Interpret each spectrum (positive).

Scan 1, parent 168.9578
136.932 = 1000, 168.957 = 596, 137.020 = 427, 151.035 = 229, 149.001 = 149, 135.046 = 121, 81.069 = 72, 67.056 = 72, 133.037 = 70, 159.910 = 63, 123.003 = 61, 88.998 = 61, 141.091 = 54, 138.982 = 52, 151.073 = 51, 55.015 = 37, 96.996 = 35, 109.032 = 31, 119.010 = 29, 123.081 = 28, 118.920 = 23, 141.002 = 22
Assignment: Reads as inorganic or metal-containing ion. A better scan would help confirm this. Elutes at 7.5 min.

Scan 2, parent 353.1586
265.143 = 1000, 353.158 = 752 "C16H26NaO7+ precursor", 209.079 = 234 "C9H14NaO4+", 167.066 = 184, 111.004 = 173 "C3H4NaO3+", 302.891 = 129, 335.148 = 120 "C16H24NaO6+", 282.865 = 85, 307.152 = 83 "C15H24NaO5+", 143.016 = 77, 262.916 = 75, 221.117 = 70, 293.093 = 66, 131.067 = 61, 229.122 = 61, 265.902 = 55, 289.123 = 54, 273.030 = 54, 296.153 = 52, 280.977 = 52, 151.118 = 51, 317.133 = 50
Assignment: Best ion formula, uncertain: C16H26NaO7+. This spectrum alone may not be enough to confirm it. Elutes at 7.5 min.

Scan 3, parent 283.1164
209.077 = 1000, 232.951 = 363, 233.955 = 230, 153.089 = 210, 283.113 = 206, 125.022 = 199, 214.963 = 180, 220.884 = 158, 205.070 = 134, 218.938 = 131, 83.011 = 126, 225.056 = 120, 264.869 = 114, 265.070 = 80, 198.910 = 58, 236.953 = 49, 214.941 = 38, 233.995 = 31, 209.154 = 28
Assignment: C12H20NaO6+; most likely C12H20O6 as [M+Na]+. No structure assigned. Elutes at 7.5 min.

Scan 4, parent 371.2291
89.060 = 1000 "C4H9O2+", 133.086 = 543 "C6H13O3+", 177.113 = 191 "C8H17O4+", 87.044 = 53 "C4H7O2+", 371.234 = 37, 59.049 = 34, 91.076 = 32
Assignment: [M+H]+ of C16H34O9; best candidate, uncertain: Octaethylene glycol, OCCOCCOCCOCCOCCOCCOCCOCCO. Elutes at 7.5 min.
Candidates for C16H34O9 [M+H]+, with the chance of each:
- Octaethylene glycol, OCCOCCOCCOCCOCCOCCOCCOCCO, p=0.69
- something else, p=0.31

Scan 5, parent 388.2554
89.060 = 1000 "C4H9O2+ from *CCOCCO", 133.086 = 516 "C6H13O3+ from *CCOCCOCCO", 177.112 = 104 "C8H17O4+ from *CCOCCOCCOCCO", 371.230 = 61 "C16H35O9+", 283.176 = 41 "C12H27O7+ from *OCCOCCOCCOCCOCCOCCO", 87.043 = 37, 221.137 = 34, 164.036 = 33, 378.169 = 26, 265.165 = 25, 89.090 = 21
Assignment: Likely Octaethylene glycol, OCCOCCOCCOCCOCCOCCOCCOCCO (C16H34O9, [M+NH4]+). Elutes at 7.5 min.
Candidates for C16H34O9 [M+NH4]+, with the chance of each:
- Octaethylene glycol, OCCOCCOCCOCCOCCOCCOCCOCCO, p=0.88
- something else, p=0.12

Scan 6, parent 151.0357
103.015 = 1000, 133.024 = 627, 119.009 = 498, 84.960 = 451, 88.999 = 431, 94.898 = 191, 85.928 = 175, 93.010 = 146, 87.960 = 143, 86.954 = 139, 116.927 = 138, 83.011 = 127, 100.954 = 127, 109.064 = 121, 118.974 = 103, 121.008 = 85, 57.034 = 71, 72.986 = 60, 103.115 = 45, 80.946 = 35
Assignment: Precursor loses H2O to 133.024, CH4O to 119.009. Elutes at 7.6 min.

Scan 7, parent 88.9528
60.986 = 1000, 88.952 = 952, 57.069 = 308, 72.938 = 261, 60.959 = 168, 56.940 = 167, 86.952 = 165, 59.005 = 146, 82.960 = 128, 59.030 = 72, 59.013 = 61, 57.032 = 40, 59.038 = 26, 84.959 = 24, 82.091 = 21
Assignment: Reads as inorganic or metal-containing ion. Elutes at 7.6 min.

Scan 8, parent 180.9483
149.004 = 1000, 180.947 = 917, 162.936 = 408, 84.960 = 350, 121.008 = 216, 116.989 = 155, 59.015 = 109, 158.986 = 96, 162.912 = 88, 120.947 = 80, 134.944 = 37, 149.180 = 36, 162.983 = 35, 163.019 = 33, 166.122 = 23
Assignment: Reads as inorganic or metal-containing ion. Elutes at 7.6 min.

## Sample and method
Sample origin: Mus musculus
Mass spectrometer: 6545 Q-TOF LC/MS
Preparation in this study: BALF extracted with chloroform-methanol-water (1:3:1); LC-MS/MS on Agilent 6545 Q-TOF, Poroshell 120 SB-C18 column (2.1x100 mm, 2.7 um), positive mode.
Sample: treatment: LPS ARDS plus IL10 engineered EVs; material: bronchoalveolar lavage fluid; extract: chloroform-methanol-water (1:3:1); latitude and longitude as deposited: 40.00 N, 83.02 W; health: ARDS model
Project: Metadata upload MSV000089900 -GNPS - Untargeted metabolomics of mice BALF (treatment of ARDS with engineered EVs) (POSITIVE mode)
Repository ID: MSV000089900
